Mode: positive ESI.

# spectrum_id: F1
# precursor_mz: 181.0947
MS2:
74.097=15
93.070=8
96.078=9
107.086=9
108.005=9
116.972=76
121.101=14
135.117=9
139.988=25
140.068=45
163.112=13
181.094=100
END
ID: Tentative composition C7H14N2NaO2+. Observed at 8.3 min.

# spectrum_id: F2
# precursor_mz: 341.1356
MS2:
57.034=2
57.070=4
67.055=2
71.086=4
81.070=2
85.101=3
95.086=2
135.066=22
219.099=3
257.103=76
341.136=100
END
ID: Ion C16H17N6O3+, likely [M+H]+ of C16H16N6O3; structure open. Observed at 8.4 min.
Possible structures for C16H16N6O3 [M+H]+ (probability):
  clathridimine, CN1C(=N)NC(=Nc2nc(Cc3ccc4c(c3)OCO4)cn2C)C1=O: 0.13
  Cc1noc(CNc2ncc(Cc3ccc4c(c3)OCO4)c(N)n2)n1 (in silico): 0.05
  none of these: 0.82
Peak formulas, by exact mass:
  57.070: C4H9+
  71.086: C5H11+
  135.066: C6H7N4+
  219.099: C9H11N6O+
  257.103: C13H13N4O2+ (loss of C3H4N2O)
  341.136: C16H17N6O3+ precursor

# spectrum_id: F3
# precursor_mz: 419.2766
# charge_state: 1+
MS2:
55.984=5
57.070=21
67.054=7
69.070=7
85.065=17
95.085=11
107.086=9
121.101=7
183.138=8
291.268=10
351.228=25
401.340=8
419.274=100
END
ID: Tentative composition C23H40NaO5+. A better scan would help confirm this. Observed at 8.2 min.
Peak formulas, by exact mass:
  57.070: C4H9+
  67.054: C5H7+
  69.070: C5H9+
  85.065: C5H9O+
  95.085: C7H11+
  107.086: C8H11+
  121.101: C9H13+
  183.138: C11H19O2+
  291.268: C20H35O+
  419.274: C23H40NaO5+ precursor

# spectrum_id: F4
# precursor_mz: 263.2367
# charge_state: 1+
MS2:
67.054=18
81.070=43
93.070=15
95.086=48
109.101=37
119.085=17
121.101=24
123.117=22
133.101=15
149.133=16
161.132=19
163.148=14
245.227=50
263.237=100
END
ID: Composition C18H31O+; not identified further. Likely class: Fatty Acyls. Observed at 7.9 min.
Peak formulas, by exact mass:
  67.054: C5H7+
  81.070: C6H9+
  93.070: C7H9+
  95.086: C7H11+
  109.101: C8H13+
  119.085: C9H11+
  121.101: C9H13+
  123.117: C9H15+
  133.101: C10H13+
  149.133: C11H17+
  161.132: C12H17+
  163.148: C12H19+
  245.227: C18H29+ (loss of H2O)
  263.237: C18H31O+ precursor

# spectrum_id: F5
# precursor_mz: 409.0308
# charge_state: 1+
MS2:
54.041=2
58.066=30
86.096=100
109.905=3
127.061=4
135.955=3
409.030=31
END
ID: Candidate ion formulas, none certain: C11H15N4O9P2+, score 0.29. Fragments with one fitting formula: 86.096 C5H12N+, 58.066 C3H8N+. Observed at 8.3 min.

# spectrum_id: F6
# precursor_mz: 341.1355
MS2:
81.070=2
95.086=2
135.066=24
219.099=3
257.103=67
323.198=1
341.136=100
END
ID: Ion C16H17N6O3+, likely [M+H]+ of C16H16N6O3; structure open. Observed at 8.0 min.
Possible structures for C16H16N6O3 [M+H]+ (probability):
  clathridimine, CN1C(=N)NC(=Nc2nc(Cc3ccc4c(c3)OCO4)cn2C)C1=O: 0.13
  Cc1noc(CNc2ncc(Cc3ccc4c(c3)OCO4)c(N)n2)n1 (in silico): 0.05
  none of these: 0.82
Peak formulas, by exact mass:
  135.066: C6H7N4+
  219.099: C9H11N6O+
  257.103: C13H13N4O2+ (loss of C3H4N2O)
  341.136: C16H17N6O3+ precursor

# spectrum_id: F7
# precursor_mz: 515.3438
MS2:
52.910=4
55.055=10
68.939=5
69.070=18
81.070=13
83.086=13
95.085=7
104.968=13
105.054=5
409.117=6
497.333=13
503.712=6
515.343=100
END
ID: Neutral losses: H2O to 497.333. Fragments with one fitting formula: 95.085 C7H11+, 83.086 C6H11+, 81.070 C6H9+, 69.070 C5H9+, 55.055 C4H7+. Observed at 8.4 min.

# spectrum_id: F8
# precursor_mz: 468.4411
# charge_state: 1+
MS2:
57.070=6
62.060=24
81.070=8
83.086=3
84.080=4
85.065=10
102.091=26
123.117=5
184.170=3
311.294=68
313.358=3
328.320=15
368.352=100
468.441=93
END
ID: Likely CCCCCCCCCCCCCCCCCC(=O)OCCN1C(C)(C)CC(O)CC1(C)C or a close isomer (C29H57NO3, [M+H]+). Likely class: Fatty Acyls. Observed at 8.1 min.
Possible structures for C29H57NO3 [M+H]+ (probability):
  CCCCCCCCCCCCCCCCCC(=O)OCCN1C(C)(C)CC(O)CC1(C)C: 0.72
  none of these: 0.28
Peak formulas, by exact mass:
  57.070: C4H9+
  62.060: C2H8NO+
  81.070: C6H9+
  85.065: C5H9O+
  102.091: C5H12NO+
  123.117: C9H15+
  311.294: C20H39O2+
  328.320: C20H42NO2+
  368.352: C23H46NO2+
  468.441: C29H58NO3+ precursor

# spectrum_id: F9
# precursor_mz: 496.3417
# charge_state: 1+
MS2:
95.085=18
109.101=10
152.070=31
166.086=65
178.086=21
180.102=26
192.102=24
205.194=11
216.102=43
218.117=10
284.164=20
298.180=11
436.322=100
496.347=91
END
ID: Fragments with one fitting formula: 152.070 C8H10NO2+, 109.101 C8H13+, 95.085 C7H11+. Observed at 8.0 min.

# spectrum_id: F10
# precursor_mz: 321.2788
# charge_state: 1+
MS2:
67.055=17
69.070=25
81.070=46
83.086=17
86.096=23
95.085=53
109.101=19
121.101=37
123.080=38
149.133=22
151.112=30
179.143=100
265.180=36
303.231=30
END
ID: Fragments with one fitting formula: 151.112 C10H15O+, 149.133 C11H17+, 123.080 C8H11O+, 121.101 C9H13+, 109.101 C8H13+, 95.085 C7H11+, 86.096 C5H12N+, 83.086 C6H11+, 81.070 C6H9+, 69.070 C5H9+, 67.055 C5H7+. Observed at 8.1 min.

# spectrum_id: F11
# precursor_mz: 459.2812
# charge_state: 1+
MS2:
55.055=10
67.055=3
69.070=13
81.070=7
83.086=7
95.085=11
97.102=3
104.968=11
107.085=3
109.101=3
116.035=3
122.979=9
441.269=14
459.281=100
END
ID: Fragments with one fitting formula: 109.101 C8H13+, 107.085 C8H11+, 95.085 C7H11+, 83.086 C6H11+, 81.070 C6H9+, 69.070 C5H9+, 67.055 C5H7+, 55.055 C4H7+. Observed at 8.2 min.

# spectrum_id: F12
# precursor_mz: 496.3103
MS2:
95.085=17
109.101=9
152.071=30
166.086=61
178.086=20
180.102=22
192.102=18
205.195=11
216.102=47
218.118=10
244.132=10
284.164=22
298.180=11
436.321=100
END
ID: Fragments with one fitting formula: 166.086 C9H12NO2+, 152.071 C8H10NO2+, 109.101 C8H13+, 95.085 C7H11+. Observed at 8.0 min.

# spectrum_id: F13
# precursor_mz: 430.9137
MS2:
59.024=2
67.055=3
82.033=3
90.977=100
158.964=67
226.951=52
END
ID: Likely salt cluster ion: C6H6O12Na7+. Observed at 8.2 min.

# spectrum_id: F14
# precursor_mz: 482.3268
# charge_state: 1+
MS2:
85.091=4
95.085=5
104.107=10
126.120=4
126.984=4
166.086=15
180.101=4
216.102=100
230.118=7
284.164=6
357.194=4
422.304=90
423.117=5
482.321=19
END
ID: Candidate ion formulas, none certain: C30H44NO4+, score 0.50. Fragments with one fitting formula: 104.107 C5H14NO+, 95.085 C7H11+. Observed at 8.3 min.

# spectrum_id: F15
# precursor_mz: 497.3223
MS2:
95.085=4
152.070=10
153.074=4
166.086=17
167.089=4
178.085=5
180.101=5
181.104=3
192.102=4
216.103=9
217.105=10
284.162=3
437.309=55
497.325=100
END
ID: Tentative composition C29H46NaO5+. A better scan would help confirm this. Observed at 7.8 min.

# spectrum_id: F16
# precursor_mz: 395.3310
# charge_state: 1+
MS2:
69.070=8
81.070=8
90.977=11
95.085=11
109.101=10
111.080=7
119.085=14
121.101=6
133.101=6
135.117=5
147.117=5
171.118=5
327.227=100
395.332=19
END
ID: Composition C28H43O+; not identified further. A better scan would help confirm this. Much of the strong signal is not assigned to this ion. Observed at 8.4 min.

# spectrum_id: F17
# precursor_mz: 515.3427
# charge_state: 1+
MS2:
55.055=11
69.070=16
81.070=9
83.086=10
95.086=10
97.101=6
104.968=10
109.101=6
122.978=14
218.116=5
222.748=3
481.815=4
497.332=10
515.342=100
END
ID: Neutral losses: H2O to 497.332. Fragments with one fitting formula: 109.101 C8H13+, 97.101 C7H13+, 95.086 C7H11+, 83.086 C6H11+, 81.070 C6H9+, 69.070 C5H9+, 55.055 C4H7+. Observed at 7.9 min.

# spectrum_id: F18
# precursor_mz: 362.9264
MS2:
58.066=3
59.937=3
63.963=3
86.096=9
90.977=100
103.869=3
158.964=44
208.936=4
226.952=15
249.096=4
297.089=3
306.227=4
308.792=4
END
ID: Likely salt cluster ion: C5H5O10Na6+. Observed at 8.2 min.

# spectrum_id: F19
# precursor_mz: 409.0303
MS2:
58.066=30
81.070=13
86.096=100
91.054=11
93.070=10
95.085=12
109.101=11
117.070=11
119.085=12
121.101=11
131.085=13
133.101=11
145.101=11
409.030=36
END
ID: Candidate ion formulas, none certain: C20H13N2O4S2+, score 0.29. Fragments with one fitting formula: 145.101 C11H13+, 133.101 C10H13+, 131.085 C10H11+, 121.101 C9H13+, 119.085 C9H11+, 117.070 C9H9+, 109.101 C8H13+, 95.085 C7H11+, 93.070 C7H9+, 91.054 C7H7+, 86.096 C5H12N+, 81.070 C6H9+, 58.066 C3H8N+. Observed at 7.9 min.

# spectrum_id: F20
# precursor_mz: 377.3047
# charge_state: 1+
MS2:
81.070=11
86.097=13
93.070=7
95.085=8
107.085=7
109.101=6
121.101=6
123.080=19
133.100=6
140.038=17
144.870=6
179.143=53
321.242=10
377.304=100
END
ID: Neutral losses: C4H8 to 321.242. Fragments with one fitting formula: 123.080 C8H11O+, 121.101 C9H13+, 109.101 C8H13+, 107.085 C8H11+, 95.085 C7H11+, 93.070 C7H9+, 86.097 C5H12N+, 81.070 C6H9+. Observed at 8.3 min.

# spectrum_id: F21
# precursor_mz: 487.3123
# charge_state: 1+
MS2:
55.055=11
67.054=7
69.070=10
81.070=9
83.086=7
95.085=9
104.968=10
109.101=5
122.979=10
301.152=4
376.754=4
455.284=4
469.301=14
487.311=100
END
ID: Neutral losses: H2O to 469.301. Fragments with one fitting formula: 109.101 C8H13+, 95.085 C7H11+, 83.086 C6H11+, 81.070 C6H9+, 69.070 C5H9+, 67.054 C5H7+, 55.055 C4H7+. Observed at 8.2 min.

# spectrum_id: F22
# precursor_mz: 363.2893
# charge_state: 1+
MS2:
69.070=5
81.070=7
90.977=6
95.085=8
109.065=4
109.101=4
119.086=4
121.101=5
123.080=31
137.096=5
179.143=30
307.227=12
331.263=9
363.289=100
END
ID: Tentatively methyl 11-(3,4-dimethyl-5-pentylfuran-2-yl)undec-10-enoate, CCCCCc1oc(C=CCCCCCCCCC(=O)OC)c(C)c1C or a related isomer (C23H38O3, [M+H]+). Likely class: Fatty Acyls. Observed at 8.0 min.
Possible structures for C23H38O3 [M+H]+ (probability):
  methyl 11-(3,4-dimethyl-5-pentylfuran-2-yl)undec-10-enoate, CCCCCc1oc(C=CCCCCCCCCC(=O)OC)c(C)c1C: 0.33
  none of these: 0.67
Peak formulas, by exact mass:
  69.070: C5H9+
  81.070: C6H9+
  95.085: C7H11+
  109.065: C7H9O+
  109.101: C8H13+
  119.086: C9H11+
  121.101: C9H13+
  123.080: C8H11O+
  137.096: C9H13O+
  179.143: C12H19O+
  307.227: C19H31O3+ (loss of C4H8)
  331.263: C22H35O2+ (loss of CH4O)
  363.289: C23H39O3+ precursor

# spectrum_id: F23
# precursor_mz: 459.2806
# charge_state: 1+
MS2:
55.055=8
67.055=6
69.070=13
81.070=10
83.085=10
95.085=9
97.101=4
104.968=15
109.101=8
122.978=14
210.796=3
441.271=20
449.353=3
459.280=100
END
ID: Neutral losses: H2O to 441.271. Fragments with one fitting formula: 109.101 C8H13+, 97.101 C7H13+, 95.085 C7H11+, 83.085 C6H11+, 81.070 C6H9+, 69.070 C5H9+, 67.055 C5H7+, 55.055 C4H7+. Observed at 7.8 min.

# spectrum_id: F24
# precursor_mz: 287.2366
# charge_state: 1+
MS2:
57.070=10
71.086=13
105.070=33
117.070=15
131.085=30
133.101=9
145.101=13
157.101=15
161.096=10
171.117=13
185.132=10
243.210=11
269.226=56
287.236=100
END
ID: Ion C20H31O+, likely [M+H-H2O]+ of C20H32O2; structure open. Observed at 7.8 min.
Peak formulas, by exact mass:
  57.070: C4H9+
  71.086: C5H11+
  105.070: C8H9+
  117.070: C9H9+
  131.085: C10H11+
  133.101: C10H13+
  145.101: C11H13+
  157.101: C12H13+
  161.096: C11H13O+
  171.117: C13H15+
  185.132: C14H17+
  243.210: C18H27+ (loss of C2H4O)
  269.226: C20H29+ (loss of H2O)
  287.236: C20H31O+ precursor

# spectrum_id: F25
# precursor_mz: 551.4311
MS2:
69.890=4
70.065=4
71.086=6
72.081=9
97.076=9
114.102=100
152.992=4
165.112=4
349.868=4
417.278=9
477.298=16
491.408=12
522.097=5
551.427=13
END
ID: Candidate ion formulas, none certain: C34H55N4O2+, score 0.09. Fragments with one fitting formula: 114.102 C5H12N3+, 97.076 C5H9N2+, 72.081 C4H10N+, 71.086 C5H11+. Observed at 7.9 min.

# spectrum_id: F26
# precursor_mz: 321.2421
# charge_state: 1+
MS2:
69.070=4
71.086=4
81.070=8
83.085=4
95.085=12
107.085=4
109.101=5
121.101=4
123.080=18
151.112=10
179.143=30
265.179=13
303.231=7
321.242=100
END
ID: Tentatively the lipid FA 20:4;O (C20H32O3, [M+H]+). Observed at 7.8 min.
Peak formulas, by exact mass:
  69.070: C5H9+
  71.086: C5H11+
  81.070: C6H9+
  83.085: C6H11+
  95.085: C7H11+
  107.085: C8H11+
  109.101: C8H13+
  121.101: C9H13+
  123.080: C8H11O+
  151.112: C10H15O+
  179.143: C12H19O+
  265.179: C16H25O3+ (loss of C4H8)
  303.231: C20H31O2+ (loss of H2O)
  321.242: C20H33O3+ precursor

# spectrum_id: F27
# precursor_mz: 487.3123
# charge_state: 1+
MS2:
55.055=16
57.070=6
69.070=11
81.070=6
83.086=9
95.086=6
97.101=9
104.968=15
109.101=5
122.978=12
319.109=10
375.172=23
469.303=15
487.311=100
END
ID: Fragments with one fitting formula: 109.101 C8H13+, 97.101 C7H13+, 95.086 C7H11+, 83.086 C6H11+, 81.070 C6H9+, 69.070 C5H9+, 57.070 C4H9+, 55.055 C4H7+. Observed at 7.8 min.

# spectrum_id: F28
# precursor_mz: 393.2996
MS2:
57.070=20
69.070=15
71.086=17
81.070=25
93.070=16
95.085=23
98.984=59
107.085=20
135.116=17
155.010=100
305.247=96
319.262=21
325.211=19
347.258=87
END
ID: Tentative composition C24H41O4+. Observed at 7.9 min.
Possible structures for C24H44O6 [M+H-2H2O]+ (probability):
  Sorbitan monooleate, CCCCCCCCC=CCCCCCCCC(=O)OCC(O)C1OCC(O)C1O: 0.18
  none of these: 0.82
Peak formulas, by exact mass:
  57.070: C4H9+
  69.070: C5H9+
  71.086: C5H11+
  81.070: C6H9+
  93.070: C7H9+
  95.085: C7H11+
  107.085: C8H11+
  135.116: C10H15+
  305.247: C20H33O2+ (loss of C4H8O2)
  319.262: C21H35O2+ (loss of C3H6O2)
  347.258: C22H35O3+ (loss of C2H6O)

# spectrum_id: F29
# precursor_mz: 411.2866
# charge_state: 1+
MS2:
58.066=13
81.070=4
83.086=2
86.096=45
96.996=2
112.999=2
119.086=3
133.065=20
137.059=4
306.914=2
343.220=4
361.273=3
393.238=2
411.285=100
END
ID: Fragments with one fitting formula: 86.096 C5H12N+, 83.086 C6H11+, 81.070 C6H9+, 58.066 C3H8N+. Observed at 8.0 min.

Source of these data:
Source given for the study: environmental samples
MS platform: Q Exactive
Method: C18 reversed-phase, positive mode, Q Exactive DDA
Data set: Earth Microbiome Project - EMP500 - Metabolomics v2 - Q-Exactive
